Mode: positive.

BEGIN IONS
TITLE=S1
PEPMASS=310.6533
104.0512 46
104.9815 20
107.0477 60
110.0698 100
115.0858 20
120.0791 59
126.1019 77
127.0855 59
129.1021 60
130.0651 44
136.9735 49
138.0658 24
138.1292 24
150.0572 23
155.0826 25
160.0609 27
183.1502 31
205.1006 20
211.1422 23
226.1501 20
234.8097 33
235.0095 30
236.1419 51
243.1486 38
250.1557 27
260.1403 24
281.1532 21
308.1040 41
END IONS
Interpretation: Not annotated. RT = 4.3 min

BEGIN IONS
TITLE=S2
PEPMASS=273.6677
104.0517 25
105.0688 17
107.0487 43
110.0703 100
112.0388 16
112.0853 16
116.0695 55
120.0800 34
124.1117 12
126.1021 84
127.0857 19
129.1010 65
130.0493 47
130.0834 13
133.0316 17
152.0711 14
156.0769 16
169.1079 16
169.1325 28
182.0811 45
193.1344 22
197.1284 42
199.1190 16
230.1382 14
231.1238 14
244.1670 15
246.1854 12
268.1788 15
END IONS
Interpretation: Unknown. RT = 3.8 min

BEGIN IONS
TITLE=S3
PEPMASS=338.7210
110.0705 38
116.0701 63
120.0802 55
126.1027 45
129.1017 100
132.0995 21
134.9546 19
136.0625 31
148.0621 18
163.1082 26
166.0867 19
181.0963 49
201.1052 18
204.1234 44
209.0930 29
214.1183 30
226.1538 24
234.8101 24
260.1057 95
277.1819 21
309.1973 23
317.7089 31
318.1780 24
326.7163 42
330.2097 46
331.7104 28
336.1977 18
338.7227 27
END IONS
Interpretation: By mass alone: 116.0701 C5H10NO2+. RT = 4.3 min

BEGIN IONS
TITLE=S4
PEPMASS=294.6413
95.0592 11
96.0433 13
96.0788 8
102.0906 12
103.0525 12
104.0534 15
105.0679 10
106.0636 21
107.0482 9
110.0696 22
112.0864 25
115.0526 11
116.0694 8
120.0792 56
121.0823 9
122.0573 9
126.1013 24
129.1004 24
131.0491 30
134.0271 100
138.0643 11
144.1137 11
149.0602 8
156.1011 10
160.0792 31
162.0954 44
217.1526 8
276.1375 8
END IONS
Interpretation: Not annotated. RT = 3.6 min

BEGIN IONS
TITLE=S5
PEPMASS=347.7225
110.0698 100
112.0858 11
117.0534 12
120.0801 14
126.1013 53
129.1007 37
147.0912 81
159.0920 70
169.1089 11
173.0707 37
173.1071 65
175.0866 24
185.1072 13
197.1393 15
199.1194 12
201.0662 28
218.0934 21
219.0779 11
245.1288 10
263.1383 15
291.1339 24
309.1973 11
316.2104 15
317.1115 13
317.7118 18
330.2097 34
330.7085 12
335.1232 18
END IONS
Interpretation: Precursor loses CH2O to 317.7118. By mass alone: 117.0534 C5H9O3+. RT = 4.1 min

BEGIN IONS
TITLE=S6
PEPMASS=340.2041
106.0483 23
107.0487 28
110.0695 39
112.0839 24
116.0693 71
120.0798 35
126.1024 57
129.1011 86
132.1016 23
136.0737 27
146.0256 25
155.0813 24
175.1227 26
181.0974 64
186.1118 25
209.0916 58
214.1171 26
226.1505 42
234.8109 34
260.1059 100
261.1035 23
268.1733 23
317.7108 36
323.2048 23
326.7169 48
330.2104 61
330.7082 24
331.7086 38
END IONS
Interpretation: By mass alone: 116.0693 C5H10NO2+, 106.0483 C3H8NO3+. RT = 4.3 min

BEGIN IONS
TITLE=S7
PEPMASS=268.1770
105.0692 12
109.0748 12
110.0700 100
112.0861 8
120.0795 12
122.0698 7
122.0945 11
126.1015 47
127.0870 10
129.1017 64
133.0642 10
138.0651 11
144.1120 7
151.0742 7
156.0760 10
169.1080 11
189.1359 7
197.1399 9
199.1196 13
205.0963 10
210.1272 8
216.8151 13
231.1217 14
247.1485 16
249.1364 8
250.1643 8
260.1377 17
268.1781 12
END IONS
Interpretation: Unknown. RT = 3.9 min

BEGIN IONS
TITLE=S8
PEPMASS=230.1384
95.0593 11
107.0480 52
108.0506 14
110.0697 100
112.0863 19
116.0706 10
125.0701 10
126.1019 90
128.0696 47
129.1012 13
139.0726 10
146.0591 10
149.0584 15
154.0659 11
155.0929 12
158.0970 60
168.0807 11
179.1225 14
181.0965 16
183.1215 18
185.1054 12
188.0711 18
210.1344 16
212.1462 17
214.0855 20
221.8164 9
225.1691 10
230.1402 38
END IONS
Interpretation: Precursor loses HF to 210.1344. By mass alone: 116.0706 C5H10NO2+. RT = 3.7 min

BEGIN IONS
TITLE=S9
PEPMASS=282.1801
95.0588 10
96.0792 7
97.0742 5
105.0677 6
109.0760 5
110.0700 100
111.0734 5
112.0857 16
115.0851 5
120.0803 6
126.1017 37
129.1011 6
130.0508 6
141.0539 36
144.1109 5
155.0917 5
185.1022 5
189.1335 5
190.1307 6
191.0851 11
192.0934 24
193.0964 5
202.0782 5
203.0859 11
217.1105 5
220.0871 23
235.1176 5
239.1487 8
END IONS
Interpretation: Tentatively 3-(1H-imidazol-5-yl)-2-(octanoylamino)propanoic acid, CCCCCCCC(=O)NC(Cc1cnc[nH]1)C(=O)O or a related isomer (C14H23N3O3, [M+H]+). RT = 3.7 min.
Candidates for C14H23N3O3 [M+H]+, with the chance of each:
  3-(1H-imidazol-5-yl)-2-(octanoylamino)propanoic acid, CCCCCCCC(=O)NC(Cc1cnc[nH]1)C(=O)O, p=14%
  ethyl (2S)-2-(hexanoylamino)-3-(1H-imidazol-5-yl)propanoate, CCCCCC(=O)NC(Cc1cnc[nH]1)C(=O)OCC, p=3%
  methyl 2-(heptanoylamino)-3-(1H-imidazol-5-yl)propanoate, CCCCCCC(=O)NC(Cc1cnc[nH]1)C(=O)OC, p=3%
  other, p=80%
Annotated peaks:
  144.1109 = C6H14N3O+
  141.0539 = C7H9O3+
  130.0508 = C5H8NO3+
  129.1011 = C6H13N2O+
  126.1017 = C6H12N3+
  120.0803 = C8H10N+
  115.0851 = C5H11N2O+
  112.0857 = C5H10N3+
  110.0700 = C5H8N3+
  109.0760 = C6H9N2+
  105.0677 = C8H9+
  97.0742 = C5H9N2+
  96.0792 = C6H10N+
  95.0588 = C5H7N2+

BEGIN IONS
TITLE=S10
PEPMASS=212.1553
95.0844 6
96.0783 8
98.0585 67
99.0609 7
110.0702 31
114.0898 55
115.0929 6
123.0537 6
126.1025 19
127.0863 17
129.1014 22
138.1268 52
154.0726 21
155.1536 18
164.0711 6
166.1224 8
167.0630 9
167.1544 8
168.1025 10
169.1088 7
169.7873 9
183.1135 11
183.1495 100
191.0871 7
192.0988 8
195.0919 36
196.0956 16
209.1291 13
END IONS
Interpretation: No confident match or formula. RT = 4.4 min

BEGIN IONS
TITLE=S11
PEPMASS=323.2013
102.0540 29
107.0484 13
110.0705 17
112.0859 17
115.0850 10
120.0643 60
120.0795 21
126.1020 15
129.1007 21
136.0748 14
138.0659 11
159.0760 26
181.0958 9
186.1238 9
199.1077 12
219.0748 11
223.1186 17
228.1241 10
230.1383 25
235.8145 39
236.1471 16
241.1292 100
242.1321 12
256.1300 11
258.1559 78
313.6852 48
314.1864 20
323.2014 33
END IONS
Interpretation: By mass alone: 120.0643 C4H10NO3+, 115.0850 C5H11N2O+, 102.0540 C4H8NO2+. RT = 3.7 min

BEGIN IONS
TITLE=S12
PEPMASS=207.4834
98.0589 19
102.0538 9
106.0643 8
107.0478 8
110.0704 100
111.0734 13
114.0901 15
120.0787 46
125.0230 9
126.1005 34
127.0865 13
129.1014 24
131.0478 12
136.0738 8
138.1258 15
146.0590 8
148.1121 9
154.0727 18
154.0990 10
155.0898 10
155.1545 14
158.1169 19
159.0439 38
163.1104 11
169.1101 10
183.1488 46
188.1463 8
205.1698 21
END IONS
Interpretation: Not annotated. RT = 4.0 min

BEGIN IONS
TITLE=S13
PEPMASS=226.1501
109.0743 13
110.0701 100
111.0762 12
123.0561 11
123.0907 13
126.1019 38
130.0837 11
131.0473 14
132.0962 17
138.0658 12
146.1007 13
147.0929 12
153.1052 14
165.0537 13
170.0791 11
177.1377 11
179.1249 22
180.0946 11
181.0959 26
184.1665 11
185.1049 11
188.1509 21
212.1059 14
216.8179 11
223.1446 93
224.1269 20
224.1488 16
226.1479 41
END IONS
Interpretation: No confident match or formula. RT = 4.2 min

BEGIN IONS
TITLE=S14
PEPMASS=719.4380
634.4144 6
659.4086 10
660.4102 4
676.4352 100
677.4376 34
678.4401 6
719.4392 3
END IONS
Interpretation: Tentative formulas, best first: C34H63N4O12+ (score 0.13, explains 97%). Precursor loses HNCO to 676.4352. RT = 4.2 min

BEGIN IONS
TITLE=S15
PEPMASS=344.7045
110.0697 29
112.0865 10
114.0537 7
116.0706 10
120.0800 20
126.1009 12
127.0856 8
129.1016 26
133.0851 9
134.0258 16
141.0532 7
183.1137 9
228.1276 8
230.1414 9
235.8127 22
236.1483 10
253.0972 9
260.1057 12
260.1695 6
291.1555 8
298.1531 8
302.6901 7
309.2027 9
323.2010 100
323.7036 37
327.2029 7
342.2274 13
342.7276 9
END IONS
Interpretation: By mass alone: 116.0706 C5H10NO2+. RT = 3.7 min

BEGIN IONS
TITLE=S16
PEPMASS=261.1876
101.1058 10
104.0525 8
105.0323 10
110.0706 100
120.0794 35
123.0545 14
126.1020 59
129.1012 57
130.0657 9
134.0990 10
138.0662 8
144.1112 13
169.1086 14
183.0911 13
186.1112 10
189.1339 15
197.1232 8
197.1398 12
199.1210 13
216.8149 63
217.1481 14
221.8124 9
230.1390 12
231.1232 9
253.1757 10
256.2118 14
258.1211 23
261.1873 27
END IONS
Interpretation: By mass alone: 101.1058 C5H13N2+. RT = 3.9 min

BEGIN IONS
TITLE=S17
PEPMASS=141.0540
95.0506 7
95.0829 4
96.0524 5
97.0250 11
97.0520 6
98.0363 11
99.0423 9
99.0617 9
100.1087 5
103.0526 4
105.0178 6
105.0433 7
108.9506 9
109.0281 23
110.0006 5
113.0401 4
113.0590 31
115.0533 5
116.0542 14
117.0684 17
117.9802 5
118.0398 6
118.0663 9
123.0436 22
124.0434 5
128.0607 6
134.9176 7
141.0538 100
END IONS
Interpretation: The ion is C7H9O3+. RT = 3.7 min

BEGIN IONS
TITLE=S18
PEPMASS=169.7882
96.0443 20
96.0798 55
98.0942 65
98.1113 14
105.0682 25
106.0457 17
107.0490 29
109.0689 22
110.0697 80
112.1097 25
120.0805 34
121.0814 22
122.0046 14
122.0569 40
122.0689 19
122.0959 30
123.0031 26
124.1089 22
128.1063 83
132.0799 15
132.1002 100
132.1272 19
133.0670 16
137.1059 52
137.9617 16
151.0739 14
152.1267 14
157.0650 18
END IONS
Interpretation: Not annotated. RT = 3.9 min

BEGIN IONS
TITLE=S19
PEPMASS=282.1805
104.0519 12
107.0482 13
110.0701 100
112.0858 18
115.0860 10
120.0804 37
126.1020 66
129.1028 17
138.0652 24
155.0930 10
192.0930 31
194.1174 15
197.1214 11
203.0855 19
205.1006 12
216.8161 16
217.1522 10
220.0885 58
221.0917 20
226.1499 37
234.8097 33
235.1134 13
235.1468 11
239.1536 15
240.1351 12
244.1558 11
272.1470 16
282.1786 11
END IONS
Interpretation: Tentative formulas, best first: C19H24NO+ (score 0.18, explains 41%). Precursor loses C3H6 to 240.1351. By mass alone: 115.0860 C5H11N2O+. RT = 4.2 min

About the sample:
Source: Photorhabdus or Xenorhabdus
Mass spectrometer: impact
Preparation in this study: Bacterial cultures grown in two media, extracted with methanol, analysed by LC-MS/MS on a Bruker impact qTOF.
Material: bacterial culture extract
Method: Bruker impact qTOF LC-MS/MS
Extract: methanol
Dataset: PhotoXeno Thai screen
Keywords: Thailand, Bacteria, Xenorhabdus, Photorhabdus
